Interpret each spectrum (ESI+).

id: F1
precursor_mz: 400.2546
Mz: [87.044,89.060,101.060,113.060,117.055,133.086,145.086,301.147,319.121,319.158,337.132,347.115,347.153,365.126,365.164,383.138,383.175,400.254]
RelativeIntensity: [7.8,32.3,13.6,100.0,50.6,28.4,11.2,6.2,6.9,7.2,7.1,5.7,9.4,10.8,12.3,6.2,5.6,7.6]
ion: ["C4H7O2+","C4H9O2+","C5H9O2+","C6H9O2+","C5H9O3+","C6H13O3+","C7H13O3+",null,null,null,null,null,null,null,null,null,null,"C17H38NO9+ (precursor)"]
ID: Tentatively CCOC(=O)CCOCCOCCOCCOCCOCCOCCO or a related isomer (C17H34O9, [M+NH4]+). Observed at 291 s.
Candidates for C17H34O9 [M+NH4]+, with the chance of each: CCOC(=O)CCOCCOCCOCCOCCOCCOCCO 27%; COCCOCCOCCOCCOCCOCCOCCC(=O)OC 3%; something else 70%

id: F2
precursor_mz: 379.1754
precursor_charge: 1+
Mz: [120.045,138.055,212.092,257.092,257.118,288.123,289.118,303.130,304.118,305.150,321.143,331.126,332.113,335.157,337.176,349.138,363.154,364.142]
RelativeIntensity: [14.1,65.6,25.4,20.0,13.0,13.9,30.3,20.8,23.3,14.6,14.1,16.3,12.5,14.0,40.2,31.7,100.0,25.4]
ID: The ion is C20H27O7+. This scan alone may not settle the call. Much of the strong signal is not assigned to this ion. Observed at 292 s.

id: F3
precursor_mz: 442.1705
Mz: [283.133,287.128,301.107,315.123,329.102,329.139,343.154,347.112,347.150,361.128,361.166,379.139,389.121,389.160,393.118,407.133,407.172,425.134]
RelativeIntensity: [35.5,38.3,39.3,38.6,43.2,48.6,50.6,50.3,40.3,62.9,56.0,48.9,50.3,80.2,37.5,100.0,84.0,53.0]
ion: ["C18H19O3+ (C2H9NO7 lost)","C17H19O4+ (C3H9NO6 lost)","C17H17O5+ (C3H11NO5 lost)","C18H19O5+ (C2H9NO5 lost)","C18H17O6+ (C2H11NO4 lost)","C19H21O5+ (CH7NO5 lost)",null,"C18H19O7+ (C2H9NO3 lost)","C19H23O6+ (CH5NO4 lost)","C19H21O7+ (CH7NO3 lost)",null,"C19H23O8+ (CH5NO2 lost)",null,null,"C19H21O9+ (CH7NO lost)",null,null,null]
ID: Likely formula C20H24O10 ([M+NH4]+, ion C20H28NO10+). Observed at 294 s.

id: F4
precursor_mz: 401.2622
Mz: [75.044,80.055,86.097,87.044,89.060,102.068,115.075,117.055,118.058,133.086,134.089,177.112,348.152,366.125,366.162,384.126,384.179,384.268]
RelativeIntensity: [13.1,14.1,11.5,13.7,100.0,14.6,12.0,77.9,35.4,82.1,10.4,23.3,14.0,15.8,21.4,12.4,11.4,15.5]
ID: Low-mass fragments fit 133.086 C6H13O3+, 117.055 C5H9O3+, 115.075 C6H11O2+, 89.060 C4H9O2+, 87.044 C4H7O2+, 86.097 C5H12N+, 75.044 C3H7O2+. Observed at 296 s.

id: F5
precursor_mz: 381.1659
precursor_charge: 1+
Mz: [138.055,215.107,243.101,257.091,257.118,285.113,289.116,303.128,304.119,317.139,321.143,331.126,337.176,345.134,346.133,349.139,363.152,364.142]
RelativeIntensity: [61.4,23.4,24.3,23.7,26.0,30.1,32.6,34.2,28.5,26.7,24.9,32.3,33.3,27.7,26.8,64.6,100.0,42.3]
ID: Neutral losses: CH4O to 349.139, CO2 to 337.176. Low-mass fragments fit 138.055 C7H8NO2+. Observed at 297 s.

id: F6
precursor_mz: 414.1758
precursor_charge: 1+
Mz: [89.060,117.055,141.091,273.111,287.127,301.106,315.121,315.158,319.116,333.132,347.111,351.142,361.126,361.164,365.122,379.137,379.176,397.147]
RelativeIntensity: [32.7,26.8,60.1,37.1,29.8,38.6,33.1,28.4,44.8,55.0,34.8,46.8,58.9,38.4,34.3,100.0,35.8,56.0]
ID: The ion is C19H28NO9+. This scan alone may not settle the call. Observed at 298 s.

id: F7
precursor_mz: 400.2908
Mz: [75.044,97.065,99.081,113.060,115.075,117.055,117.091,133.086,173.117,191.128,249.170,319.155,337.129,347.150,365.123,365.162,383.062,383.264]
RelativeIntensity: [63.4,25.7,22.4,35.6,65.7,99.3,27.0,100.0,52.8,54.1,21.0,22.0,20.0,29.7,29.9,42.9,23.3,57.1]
ion: ["C3H7O2+","C6H9O+","C6H11O+","C6H9O2+","C6H11O2+","C5H9O3+","C6H13O2+","C6H13O3+","C9H17O3+","C9H19O4+",null,null,null,null,null,null,null,"C18H39O8+ (NH3 lost)"]
ID: Tentatively CC(O)COC(C)COCC(COCC(C)OC(C)CO)OCC(C)O or a related isomer (C18H38O8, [M+NH4]+). Observed at 299 s.

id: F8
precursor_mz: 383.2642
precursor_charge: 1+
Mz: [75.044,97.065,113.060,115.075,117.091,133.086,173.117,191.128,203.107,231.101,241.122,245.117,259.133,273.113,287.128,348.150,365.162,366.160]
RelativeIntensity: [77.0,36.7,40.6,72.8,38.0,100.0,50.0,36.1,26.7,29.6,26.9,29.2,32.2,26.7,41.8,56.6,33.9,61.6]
ion: ["C3H7O2+","C6H9O+","C6H9O2+","C6H11O2+","C6H13O2+","C6H13O3+","C9H17O3+","C9H19O4+ (C9H20O4 lost)","C13H15O2+ (C5H24O6 lost)",null,null,null,null,null,null,null,null,null]
ID: Likely formula C18H38O8 ([M+H]+, ion C18H39O8+). Observed at 304 s.

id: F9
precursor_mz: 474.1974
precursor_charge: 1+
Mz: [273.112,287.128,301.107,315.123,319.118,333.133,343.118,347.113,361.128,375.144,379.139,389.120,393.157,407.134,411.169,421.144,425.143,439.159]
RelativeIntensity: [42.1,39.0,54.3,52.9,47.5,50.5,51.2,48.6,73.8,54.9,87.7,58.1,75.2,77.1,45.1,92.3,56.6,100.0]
ion: [null,null,null,"C18H19O5+ (C3H13NO6 lost)",null,"C18H21O6+ (C3H11NO5 lost)","C19H19O6+ (C2H13NO5 lost)","C18H19O7+ (C3H13NO4 lost)","C19H21O7+ (C2H11NO4 lost)","C20H23O7+ (CH9NO4 lost)","C19H23O8+ (C2H9NO3 lost)",null,null,"C20H23O9+ (CH9NO2 lost)",null,null,null,null]
ID: The ion is C21H32NO11+. Observed at 310 s.

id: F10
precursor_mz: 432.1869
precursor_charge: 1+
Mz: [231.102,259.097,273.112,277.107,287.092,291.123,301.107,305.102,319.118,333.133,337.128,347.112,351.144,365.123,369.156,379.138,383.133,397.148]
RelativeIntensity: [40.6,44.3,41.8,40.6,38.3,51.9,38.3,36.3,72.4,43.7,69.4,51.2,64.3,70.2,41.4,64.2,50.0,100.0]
ion: ["C14H15O3+",null,"C16H17O4+ (C3H13NO6 lost)",null,"C16H15O5+ (C3H15NO5 lost)","C16H19O5+ (C3H11NO5 lost)","C17H17O5+ (C2H13NO5 lost)","C16H17O6+ (C3H13NO4 lost)","C17H19O6+ (C2H11NO4 lost)","C18H21O6+ (CH9NO4 lost)","C17H21O7+ (C2H9NO3 lost)","C18H19O7+ (CH11NO3 lost)","C18H23O7+ (CH7NO3 lost)","C18H21O8+ (CH9NO2 lost)",null,"C19H23O8+ (2 H2O + NH3 lost)","C18H23O9+ (CH7NO lost)",null]
ID: Likely formula C19H26O10 ([M+NH4]+, ion C19H30NO10+). Observed at 314 s.

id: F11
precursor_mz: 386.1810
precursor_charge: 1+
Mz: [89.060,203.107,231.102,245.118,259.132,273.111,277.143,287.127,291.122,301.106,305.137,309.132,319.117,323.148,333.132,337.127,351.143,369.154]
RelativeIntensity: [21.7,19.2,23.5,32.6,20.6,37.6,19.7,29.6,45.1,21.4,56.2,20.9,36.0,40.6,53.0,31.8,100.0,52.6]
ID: Likely formula C18H24O8 ([M+NH4]+, ion C18H28NO8+). Observed at 314 s.

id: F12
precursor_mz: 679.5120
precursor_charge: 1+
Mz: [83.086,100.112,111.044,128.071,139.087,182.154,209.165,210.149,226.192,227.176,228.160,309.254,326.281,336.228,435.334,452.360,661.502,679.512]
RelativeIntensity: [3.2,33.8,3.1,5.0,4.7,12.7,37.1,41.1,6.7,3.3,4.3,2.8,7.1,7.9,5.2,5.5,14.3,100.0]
ion: ["C6H11+","C6H14N+","C6H7O2+","C6H10NO2+","C7H11N2O+","C11H20NO+","C12H21N2O+","C12H20NO2+","C12H24N3O+","C12H23N2O2+","C12H22NO3+","C18H33N2O2+","C18H36N3O2+","C18H30N3O3+","C24H43N4O3+","C24H46N5O3+","C36H65N6O5+ (H2O lost)","C36H67N6O6+ (precursor)"]
ID: Tentatively O=C1CCCCC(=O)NCCCCCCNC(=O)CCCCC(=O)NCCCCCCNC(=O)CCCCC(=O)NCCCCCCN1 or a related isomer (C36H66N6O6, [M+H]+). Observed at 315 s.
Candidates for C36H66N6O6 [M+H]+, with the chance of each: O=C1CCCCC(=O)NCCCCCCNC(=O)CCCCC(=O)NCCCCCCNC(=O)CCCCC(=O)NCCCCCCN1 35%; something else 65%

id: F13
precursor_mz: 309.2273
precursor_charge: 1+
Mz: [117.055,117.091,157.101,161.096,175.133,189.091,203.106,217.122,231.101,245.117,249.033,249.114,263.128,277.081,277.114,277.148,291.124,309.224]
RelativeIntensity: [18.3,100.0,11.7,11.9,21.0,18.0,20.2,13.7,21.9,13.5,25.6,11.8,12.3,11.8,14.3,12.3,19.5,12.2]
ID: Tentatively PPG (5), CC(O)COC(C)COC(C)COC(C)COC(C)CO or a related isomer (C15H32O6, [M+H]+). Observed at 321 s.

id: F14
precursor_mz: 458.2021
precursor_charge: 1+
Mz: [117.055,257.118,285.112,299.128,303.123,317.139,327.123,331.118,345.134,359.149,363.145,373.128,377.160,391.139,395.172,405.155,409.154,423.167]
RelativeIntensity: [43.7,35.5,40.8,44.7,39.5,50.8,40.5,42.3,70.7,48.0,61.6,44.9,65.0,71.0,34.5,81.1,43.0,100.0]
ion: ["C5H9O3+",null,null,"C18H19O4+ (C3H13NO6 lost)",null,"C18H21O5+ (C3H11NO5 lost)","C19H19O5+ (C2H13NO5 lost)","C18H19O6+ (C3H13NO4 lost)","C19H21O6+ (C2H11NO4 lost)","C20H23O6+ (CH9NO4 lost)","C19H23O7+ (C2H9NO3 lost)","C20H21O7+ (CH11NO3 lost)","C20H25O7+ (CH7NO3 lost)","C20H23O8+ (CH9NO2 lost)","C20H27O8+ (CH5NO2 lost)","C21H25O8+ (2 H2O + NH3 lost)",null,null]
ID: Likely formula C21H28O10 ([M+NH4]+, ion C21H32NO10+). Observed at 325 s.

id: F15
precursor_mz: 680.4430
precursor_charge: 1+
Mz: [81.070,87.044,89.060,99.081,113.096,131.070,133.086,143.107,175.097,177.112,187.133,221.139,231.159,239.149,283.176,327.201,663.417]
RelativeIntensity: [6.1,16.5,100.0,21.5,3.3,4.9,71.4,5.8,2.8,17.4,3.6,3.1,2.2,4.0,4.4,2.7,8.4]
ion: ["C6H9+","C4H7O2+","C4H9O2+","C6H11O+",null,"C6H11O3+","C6H13O3+","C8H15O2+",null,"C8H17O4+",null,null,null,"C10H23O6+","C12H27O7+",null,"C30H63O15+ (NH3 lost)"]
ID: Tentatively OCCOCCOCCOCCOCCOCCOCCCCOCCOCCOCCOCCOCCOCCOCCO or a related isomer (C30H62O15, [M+NH4]+). Observed at 326 s.
Candidates for C30H62O15 [M+NH4]+, with the chance of each: CCOCCOCCOCCOCCOCCOCCOCCOCCOCCOCCOCCOCCOCCOCCO 30%; OCCOCCOCCOCCOCCOCCOCCCCOCCOCCOCCOCCOCCOCCOCCO 17%; something else 53%

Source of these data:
Source given for the study: Ocean Environmental Samples
Instrument: Q Exactive
Method: Q Exactive
Study: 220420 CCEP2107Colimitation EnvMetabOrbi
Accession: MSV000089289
